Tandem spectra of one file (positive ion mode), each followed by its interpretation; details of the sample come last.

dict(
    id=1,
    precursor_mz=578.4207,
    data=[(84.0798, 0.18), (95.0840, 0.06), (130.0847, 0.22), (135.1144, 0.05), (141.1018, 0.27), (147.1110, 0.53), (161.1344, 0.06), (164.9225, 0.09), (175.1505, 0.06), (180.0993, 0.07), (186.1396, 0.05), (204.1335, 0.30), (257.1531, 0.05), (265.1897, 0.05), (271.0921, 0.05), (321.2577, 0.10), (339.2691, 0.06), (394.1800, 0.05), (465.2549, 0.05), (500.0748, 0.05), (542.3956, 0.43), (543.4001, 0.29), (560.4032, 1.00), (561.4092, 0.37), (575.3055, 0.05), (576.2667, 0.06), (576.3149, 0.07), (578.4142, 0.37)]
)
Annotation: Precursor loses H2O to 560.4032. Low-mass fragments fit 147.1110 C6H15N2O2+, 141.1018 C7H13N2O+, 84.0798 C5H10N+. Commonly read as 84.0798 (lysine or pipecolate immonium), though other structures fit. No formula scored well. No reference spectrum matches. RT 4.7 min.

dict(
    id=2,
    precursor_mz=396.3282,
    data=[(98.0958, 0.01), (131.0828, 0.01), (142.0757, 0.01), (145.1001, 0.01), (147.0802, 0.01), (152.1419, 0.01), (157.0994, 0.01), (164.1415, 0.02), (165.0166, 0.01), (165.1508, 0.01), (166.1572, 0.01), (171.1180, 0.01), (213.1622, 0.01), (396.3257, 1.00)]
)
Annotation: Ion formula probably C27H42NO+. Likely class: Steroids and steroid derivatives. Estimated probability 0.64. RT 4.7 min.
Possible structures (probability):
- CC1CC=C2C(C)C3C(CC4C5CC=C6CC(O)CCC6(C)C5CCC43C)N2C1 as [M+H]+ (0.10)
- CC1=C2CCC(C)CN2C2CC3C4CC=C5CC(O)CCC5(C)C4CCC3(C)C12 as [M+H]+ (0.09)
- CC1CCC2C(C)C3=C(CC4C5CCC6CC(=O)CCC6(C)C5CCC34C)N2C1 as [M+H]+ (0.07)
- C=C1C2CCC(C)CN2C2CC3C4CC=C5CC(O)CCC5(C)C4CCC3(C)C12 as [M+H]+ (0.05)
- Rubijervine, CC1CCC2C(C)C3C(CC4C5CC=C6CC(O)CCC6(C)C5CC(O)C43C)N2C1 as [M+H-H2O]+ (0.05)
- none of these (0.64)
Peak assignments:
- 98.0958 = C6H12N+
- 142.0757 = C11H10+•
- 145.1001 = C11H13+
- 147.0802 = C10H11O+
- 152.1419 = C10H18N+
- 157.0994 = C12H13+
- 164.1415 = C11H18N+
- 166.1572 = C11H20N+
- 213.1622 = C16H21+
- 396.3257 = C27H42NO+ (precursor)

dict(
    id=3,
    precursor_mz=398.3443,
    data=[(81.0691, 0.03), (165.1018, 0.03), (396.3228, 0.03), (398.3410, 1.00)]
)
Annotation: The ion is C27H44NO+. A better scan would help confirm this. RT 4.9 min.

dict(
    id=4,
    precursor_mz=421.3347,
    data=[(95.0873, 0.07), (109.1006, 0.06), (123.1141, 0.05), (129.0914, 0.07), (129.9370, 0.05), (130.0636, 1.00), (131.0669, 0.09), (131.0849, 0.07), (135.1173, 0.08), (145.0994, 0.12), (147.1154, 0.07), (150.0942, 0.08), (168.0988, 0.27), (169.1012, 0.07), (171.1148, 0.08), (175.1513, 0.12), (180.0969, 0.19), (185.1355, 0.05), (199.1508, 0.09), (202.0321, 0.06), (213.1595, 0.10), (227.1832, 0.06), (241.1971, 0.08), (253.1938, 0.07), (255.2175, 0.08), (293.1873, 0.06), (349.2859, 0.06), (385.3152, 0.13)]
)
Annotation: Low-mass fragments fit 147.1154 C11H15+, 145.0994 C11H13+, 131.0849 C10H11+, 130.0636 C9H8N+, 109.1006 C8H13+. Commonly read as 130.0636 (indole methylene), though other structures fit. No formula scored well. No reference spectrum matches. RT 5.1 min.

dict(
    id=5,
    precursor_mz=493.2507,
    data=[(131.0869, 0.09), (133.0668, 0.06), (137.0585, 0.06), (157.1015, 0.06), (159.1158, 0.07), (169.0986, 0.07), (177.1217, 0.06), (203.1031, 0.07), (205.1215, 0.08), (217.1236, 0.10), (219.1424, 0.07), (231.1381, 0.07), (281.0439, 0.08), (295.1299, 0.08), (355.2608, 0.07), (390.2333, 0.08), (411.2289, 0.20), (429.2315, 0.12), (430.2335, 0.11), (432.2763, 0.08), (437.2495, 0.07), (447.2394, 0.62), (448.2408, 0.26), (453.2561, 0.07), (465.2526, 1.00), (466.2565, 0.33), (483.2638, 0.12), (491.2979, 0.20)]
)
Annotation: Precursor loses CH2O2 to 447.2394. Low-mass fragments fit 159.1158 C12H15+. No formula scored well. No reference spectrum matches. RT 5.3 min.

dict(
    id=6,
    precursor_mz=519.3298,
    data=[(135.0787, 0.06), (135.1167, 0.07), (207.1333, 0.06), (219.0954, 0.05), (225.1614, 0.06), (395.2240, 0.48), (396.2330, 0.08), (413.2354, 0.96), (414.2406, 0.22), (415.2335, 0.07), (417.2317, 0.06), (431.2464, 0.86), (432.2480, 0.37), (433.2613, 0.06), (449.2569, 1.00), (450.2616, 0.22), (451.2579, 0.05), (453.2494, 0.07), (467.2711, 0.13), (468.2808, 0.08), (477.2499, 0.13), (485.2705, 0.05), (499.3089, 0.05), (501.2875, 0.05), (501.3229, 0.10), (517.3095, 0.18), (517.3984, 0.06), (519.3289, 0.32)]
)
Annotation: Low-mass fragments fit 135.1167 C10H15+. Ranked ion formulas (unconfirmed): C25H47N2O9+, score 0.29. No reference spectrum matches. RT 5.3 min.

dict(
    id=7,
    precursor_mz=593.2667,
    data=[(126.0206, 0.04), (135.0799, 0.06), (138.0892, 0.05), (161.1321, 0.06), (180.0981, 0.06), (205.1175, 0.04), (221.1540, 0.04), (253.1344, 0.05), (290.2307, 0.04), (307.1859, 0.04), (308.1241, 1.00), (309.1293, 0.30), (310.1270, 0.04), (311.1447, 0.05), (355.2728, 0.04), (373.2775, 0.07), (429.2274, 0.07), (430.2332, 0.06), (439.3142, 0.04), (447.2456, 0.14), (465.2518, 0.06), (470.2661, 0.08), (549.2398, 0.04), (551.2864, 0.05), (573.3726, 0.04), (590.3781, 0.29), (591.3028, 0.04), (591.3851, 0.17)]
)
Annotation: Ion formula probably C34H38N2NaO6+. A better scan would help confirm this. Estimated probability 0.88. RT 5.6 min.
Peak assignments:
- 135.0799 = C9H11O+
- 138.0892 = C8H12NO+
- 161.1321 = C12H17+
- 180.0981 = C8H15NNaO2+
- 465.2518 = C31H33N2O2+

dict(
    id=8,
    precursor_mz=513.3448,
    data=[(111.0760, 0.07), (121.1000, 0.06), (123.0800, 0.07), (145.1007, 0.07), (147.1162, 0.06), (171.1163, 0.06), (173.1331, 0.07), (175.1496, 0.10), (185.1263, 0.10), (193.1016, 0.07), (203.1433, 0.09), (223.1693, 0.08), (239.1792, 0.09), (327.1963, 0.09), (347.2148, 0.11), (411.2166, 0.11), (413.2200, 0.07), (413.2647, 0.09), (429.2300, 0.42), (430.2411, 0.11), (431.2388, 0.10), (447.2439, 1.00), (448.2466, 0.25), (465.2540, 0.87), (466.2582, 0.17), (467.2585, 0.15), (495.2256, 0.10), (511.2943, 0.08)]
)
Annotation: Low-mass fragments fit 171.1163 C13H15+, 147.1162 C11H15+, 145.1007 C11H13+, 123.0800 C8H11O+, 121.1000 C9H13+. No formula scored well. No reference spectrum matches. RT 5.7 min.

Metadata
Source: Homo sapiens
Mass spectrometer: maXis
Preparation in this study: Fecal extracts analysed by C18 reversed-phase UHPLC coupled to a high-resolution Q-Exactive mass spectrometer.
Material: feces
Clinical group: ulcerative colitis
Study: IBD Severity Part 2 Human Samples
